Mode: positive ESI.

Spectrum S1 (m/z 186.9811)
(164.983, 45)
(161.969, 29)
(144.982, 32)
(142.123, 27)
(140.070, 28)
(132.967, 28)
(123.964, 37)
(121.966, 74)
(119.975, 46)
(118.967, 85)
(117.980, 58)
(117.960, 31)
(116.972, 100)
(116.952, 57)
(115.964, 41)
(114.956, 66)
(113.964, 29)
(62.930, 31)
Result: Reads as inorganic or metal-containing ion. RT 161 s.

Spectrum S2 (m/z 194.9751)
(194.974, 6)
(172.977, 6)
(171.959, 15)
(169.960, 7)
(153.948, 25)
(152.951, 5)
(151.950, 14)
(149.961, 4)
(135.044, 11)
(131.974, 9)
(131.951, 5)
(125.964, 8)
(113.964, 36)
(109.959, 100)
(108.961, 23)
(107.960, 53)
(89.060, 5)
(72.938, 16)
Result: Reads as inorganic or metal-containing ion. RT 161 s.

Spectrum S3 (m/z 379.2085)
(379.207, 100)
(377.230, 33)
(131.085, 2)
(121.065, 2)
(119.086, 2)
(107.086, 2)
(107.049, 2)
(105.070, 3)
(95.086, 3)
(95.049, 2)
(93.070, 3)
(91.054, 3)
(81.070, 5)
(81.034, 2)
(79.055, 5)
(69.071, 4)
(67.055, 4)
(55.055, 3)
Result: C19H32NaO6+; most likely C19H32O6 as [M+Na]+. No structure assigned. RT 162 s.

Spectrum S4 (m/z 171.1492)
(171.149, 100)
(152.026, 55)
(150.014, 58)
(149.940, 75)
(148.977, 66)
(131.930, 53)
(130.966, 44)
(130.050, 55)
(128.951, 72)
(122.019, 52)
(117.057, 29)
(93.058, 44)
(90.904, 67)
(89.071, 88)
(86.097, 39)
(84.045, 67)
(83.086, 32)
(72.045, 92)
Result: C9H19N2O+; most likely C9H18N2O as [M+H]+. No structure assigned. Much of the strong signal is not assigned to this ion. RT 162 s.

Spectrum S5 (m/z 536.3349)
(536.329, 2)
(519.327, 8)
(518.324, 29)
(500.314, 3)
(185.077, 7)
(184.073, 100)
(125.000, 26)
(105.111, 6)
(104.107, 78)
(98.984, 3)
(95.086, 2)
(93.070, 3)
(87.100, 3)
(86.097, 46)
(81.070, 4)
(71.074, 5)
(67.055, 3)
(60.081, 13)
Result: Precursor loses H2O to 518.324. C26H51NO8P+; most likely C26H50NO8P as [M+H]+. No structure assigned. RT 162 s.

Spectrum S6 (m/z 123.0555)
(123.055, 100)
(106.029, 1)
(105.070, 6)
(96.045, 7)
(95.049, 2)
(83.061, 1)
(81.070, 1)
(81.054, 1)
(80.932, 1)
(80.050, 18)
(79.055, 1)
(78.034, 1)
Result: Precursor loses HCN to 96.045, HNCO to 80.050. Tentatively Nicotinamide, NC(=O)c1cccnc1 (C6H6N2O, [M+H]+). RT 163 s.
Candidates for C6H6N2O [M+H]+, with the chance of each: Nicotinamide, NC(=O)c1cccnc1 (58%); other (42%)

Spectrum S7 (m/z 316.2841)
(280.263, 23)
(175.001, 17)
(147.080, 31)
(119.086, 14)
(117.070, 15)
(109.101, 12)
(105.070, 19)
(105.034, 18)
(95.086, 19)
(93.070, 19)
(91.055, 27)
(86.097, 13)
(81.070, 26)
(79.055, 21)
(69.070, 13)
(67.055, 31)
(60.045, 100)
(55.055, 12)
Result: Precursor loses 2 H2O to 280.263. Ion formula probably C18H38NO3+. RT 163 s.

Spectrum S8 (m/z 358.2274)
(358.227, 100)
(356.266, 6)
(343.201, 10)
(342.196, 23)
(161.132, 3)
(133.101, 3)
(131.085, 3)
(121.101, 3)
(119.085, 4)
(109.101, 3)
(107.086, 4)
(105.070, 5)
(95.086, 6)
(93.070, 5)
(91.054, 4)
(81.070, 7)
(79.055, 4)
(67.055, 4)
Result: Ion formula probably C24H28N3+. RT 164 s.
Candidates for C24H28N3 [M]+, with the chance of each: CNc1ccc(C(=C2C=CC(=[N+](C)C)C=C2)c2ccc(N(C)C)cc2)cc1 (30%); other (70%)

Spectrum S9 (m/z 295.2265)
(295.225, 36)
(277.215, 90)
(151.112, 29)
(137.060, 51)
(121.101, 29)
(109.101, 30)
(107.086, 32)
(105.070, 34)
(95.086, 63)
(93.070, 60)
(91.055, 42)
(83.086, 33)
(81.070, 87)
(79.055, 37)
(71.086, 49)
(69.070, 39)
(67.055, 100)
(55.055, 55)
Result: Precursor loses H2O to 277.215. By mass alone: 95.086 C7H11+, 81.070 C6H9+, 67.055 C5H7+. RT 164 s.

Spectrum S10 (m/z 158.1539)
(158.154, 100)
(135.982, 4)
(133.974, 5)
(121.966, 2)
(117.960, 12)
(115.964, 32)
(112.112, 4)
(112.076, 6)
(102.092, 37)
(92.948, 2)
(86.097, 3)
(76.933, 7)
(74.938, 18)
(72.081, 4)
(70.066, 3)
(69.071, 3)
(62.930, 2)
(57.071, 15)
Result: Precursor loses C4H8 to 102.092. C9H20NO+; most likely C9H19NO as [M+H]+. No structure assigned. RT 165 s.

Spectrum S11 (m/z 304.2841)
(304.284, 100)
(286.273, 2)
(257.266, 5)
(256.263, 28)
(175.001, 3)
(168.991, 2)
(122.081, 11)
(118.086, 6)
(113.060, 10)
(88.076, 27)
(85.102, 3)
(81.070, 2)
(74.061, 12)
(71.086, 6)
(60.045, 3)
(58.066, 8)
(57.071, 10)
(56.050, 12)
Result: [M+H]+ of C17H37NO3; a weak lead is N,N-bis(2-hydroxyethyl)tridecan-1-amine oxide, CCCCCCCCCCCCC[N+]([O-])(CCO)CCO or something close to it. RT 165 s.
Candidates for C17H37NO3 [M+H]+, with the chance of each: N,N-bis(2-hydroxyethyl)tridecan-1-amine oxide, CCCCCCCCCCCCC[N+]([O-])(CCO)CCO (54%); other (46%)

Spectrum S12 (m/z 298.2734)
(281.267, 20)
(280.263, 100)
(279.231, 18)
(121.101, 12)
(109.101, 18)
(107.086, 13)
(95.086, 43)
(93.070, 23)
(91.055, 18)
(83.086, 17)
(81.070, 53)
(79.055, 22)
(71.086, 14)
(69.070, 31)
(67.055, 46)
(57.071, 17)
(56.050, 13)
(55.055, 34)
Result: Precursor loses H2O to 280.263. A weak lead: SPB 18:2;O2, C18H35NO2, [M+H]+. RT 166 s.

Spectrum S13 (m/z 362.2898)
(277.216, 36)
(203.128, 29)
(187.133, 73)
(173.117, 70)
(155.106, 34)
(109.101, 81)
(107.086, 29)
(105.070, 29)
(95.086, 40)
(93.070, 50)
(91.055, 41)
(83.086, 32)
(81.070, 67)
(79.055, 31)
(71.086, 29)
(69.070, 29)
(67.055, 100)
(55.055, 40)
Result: C19H40NO5+; most likely C19H36O5 as [M+NH4]+. No structure assigned. Class: Fatty Acyls. RT 167 s.

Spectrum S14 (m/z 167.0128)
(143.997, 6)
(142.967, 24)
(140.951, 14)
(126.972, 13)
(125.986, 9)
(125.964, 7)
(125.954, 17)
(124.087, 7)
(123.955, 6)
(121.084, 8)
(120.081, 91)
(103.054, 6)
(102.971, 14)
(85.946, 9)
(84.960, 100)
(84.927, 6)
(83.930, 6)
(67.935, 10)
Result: Reads as inorganic or metal-containing ion. RT 167 s.

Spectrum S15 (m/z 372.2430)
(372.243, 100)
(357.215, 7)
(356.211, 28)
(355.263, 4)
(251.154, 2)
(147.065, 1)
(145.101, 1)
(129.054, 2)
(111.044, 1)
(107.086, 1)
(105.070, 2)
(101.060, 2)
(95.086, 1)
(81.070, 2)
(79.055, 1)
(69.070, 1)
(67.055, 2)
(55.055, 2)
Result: [M]+ of C25H30N3, probably Gentian violet cation, CN(C)c1ccc(C(=C2C=CC(=[N+](C)C)C=C2)c2ccc(N(C)C)cc2)cc1. RT 167 s.
Candidates, with the chance of each: Gentian violet cation, CN(C)c1ccc(C(=C2C=CC(=[N+](C)C)C=C2)c2ccc(N(C)C)cc2)cc1 as [M]+ (81%); methylrosaniline, CN(C)c1ccc(C(O)(c2ccc(N(C)C)cc2)c2ccc(N(C)C)cc2)cc1 as [M+H-H2O]+ (4%); other (15%)

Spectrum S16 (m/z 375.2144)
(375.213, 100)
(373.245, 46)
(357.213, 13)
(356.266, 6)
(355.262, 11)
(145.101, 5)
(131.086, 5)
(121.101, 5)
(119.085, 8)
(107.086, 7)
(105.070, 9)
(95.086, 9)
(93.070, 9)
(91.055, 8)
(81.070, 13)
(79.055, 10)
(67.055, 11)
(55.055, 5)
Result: Ion formula probably C20H32NaO5+. RT 168 s.
Candidates for C20H32O5 [M+Na]+, with the chance of each: Thromboxane A2, CCCCCC(O)C=CC1OC2CC(O2)C1CC=CCCCC(=O)O (6%); CC1CCC2C(C)(CO)C(O)CCC2(C)C12CCC1(COC(=O)C1)O2 (4%); other (90%)

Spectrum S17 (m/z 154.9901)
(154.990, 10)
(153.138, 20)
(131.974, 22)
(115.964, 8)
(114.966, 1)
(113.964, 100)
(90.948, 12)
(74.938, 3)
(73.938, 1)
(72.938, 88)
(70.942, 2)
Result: Reads as inorganic or metal-containing ion. RT 169 s.

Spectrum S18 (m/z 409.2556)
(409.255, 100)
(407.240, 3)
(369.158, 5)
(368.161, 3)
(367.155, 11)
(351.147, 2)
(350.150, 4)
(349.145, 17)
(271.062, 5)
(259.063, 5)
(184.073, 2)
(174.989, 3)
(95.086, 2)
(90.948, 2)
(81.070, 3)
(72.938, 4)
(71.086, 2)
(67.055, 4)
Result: Ion formula C21H38NaO6+; adduct and structure open. Another ion of the same compound would help confirm this. RT 169 s.

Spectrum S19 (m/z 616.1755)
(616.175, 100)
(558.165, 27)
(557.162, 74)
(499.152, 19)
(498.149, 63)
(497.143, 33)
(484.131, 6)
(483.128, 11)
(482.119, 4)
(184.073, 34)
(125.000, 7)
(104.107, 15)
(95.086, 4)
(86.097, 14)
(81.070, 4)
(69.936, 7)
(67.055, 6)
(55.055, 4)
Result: By mass alone: 104.107 C5H14NO+, 86.097 C5H12N+, 67.055 C5H7+. RT 170 s.

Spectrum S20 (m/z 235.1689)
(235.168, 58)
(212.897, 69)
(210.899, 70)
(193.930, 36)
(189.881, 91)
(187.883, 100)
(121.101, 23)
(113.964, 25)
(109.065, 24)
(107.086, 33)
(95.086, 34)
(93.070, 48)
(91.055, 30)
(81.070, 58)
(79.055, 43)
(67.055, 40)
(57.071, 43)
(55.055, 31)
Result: Ion formula C15H23O2+; adduct and structure open. RT 171 s.

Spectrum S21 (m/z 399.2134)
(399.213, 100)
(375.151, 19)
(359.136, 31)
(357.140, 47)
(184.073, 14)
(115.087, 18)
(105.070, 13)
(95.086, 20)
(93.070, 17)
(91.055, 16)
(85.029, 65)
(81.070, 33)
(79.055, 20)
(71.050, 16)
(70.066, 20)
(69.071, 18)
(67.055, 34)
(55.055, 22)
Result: By mass alone: 85.029 C4H5O2+, 81.070 C6H9+, 67.055 C5H7+. RT 172 s.

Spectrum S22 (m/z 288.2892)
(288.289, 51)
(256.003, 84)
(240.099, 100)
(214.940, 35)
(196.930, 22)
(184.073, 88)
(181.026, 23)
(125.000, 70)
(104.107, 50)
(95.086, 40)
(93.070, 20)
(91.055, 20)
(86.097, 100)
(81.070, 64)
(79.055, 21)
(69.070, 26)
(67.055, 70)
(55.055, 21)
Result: By mass alone: 86.097 C5H12N+, 81.070 C6H9+, 67.055 C5H7+. RT 172 s.

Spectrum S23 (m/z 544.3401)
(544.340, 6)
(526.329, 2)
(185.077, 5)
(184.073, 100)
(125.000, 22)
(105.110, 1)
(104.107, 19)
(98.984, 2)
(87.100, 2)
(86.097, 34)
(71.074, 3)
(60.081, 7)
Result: Ion formula probably C26H52NNaO7P+. Another ion of the same compound would help confirm this. RT 173 s.

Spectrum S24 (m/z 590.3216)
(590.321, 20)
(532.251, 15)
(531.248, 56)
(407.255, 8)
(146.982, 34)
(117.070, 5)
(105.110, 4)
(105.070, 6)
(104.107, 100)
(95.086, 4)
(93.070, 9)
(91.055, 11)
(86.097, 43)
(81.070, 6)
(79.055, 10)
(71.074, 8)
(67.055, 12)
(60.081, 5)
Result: Precursor loses C3H9N to 531.248. A weak lead: LPC 22:6, C30H50NO7P, [M+Na]+. RT 173 s.

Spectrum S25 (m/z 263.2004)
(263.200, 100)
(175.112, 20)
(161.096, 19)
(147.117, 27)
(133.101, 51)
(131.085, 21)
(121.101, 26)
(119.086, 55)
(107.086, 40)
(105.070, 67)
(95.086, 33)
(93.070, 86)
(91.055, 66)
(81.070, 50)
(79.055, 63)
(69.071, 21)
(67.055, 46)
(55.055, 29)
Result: A weak lead: FA 17:3;O, C17H28O3, [M+H-H2O]+. RT 174 s.

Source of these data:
MS platform: Q Exactive Plus
Preparation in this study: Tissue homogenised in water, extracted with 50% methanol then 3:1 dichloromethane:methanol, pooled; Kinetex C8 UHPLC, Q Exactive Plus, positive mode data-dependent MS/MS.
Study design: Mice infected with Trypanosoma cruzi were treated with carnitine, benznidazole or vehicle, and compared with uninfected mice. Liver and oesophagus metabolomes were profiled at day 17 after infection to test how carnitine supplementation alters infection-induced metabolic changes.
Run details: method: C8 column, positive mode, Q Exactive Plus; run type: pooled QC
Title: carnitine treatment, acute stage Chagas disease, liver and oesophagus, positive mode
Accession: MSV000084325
